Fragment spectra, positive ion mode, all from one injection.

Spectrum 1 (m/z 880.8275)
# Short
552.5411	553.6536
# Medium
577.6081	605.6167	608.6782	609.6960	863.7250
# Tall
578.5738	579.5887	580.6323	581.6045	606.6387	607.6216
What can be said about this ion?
Ion formula probably C55H108NO6+. What was isolated is the M+2 isotope of that ion. RT = 28.8 min

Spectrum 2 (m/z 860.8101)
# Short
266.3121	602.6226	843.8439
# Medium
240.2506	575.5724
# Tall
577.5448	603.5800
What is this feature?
Ion formula probably C55H106NO5+. This scan alone may not settle the call. RT = 28.8 min

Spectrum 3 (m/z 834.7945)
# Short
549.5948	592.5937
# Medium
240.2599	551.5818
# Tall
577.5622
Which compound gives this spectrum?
Ion formula probably C53H104NO5+. RT = 28.8 min

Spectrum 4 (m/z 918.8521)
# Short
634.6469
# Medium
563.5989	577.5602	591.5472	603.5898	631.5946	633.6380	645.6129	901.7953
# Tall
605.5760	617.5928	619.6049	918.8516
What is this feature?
Composition C58H112NO6+; not identified further. RT = 28.8 min

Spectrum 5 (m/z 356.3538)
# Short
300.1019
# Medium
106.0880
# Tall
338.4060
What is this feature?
Ion formula probably C22H46NO2+. Much of the strong signal is not assigned to this ion. RT = 28.9 min

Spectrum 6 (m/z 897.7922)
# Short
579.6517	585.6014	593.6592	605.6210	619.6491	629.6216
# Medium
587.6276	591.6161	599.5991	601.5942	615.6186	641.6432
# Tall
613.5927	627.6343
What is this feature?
Composition C56H106NaO6+; not identified further. This ion alone may not settle the call. RT = 28.9 min

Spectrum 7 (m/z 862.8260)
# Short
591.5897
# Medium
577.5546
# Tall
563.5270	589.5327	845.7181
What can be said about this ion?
Composition C55H108NO5+; not identified further. This scan alone may not settle the call. Much of the strong signal is not assigned to this ion. RT = 28.9 min

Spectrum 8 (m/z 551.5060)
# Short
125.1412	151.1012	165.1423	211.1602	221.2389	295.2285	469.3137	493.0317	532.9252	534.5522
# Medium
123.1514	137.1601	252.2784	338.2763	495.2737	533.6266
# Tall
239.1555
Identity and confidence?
Composition C35H67O4+; not identified further. This scan alone may not settle the call. RT = 28.9 min

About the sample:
Organism: Homo sapiens
Instrument: LTQ Orbitrap Velos
Sample: treatment: viral protein orf6 plasmid; strain: HEK293T; material: cells; time: 48 h
Project: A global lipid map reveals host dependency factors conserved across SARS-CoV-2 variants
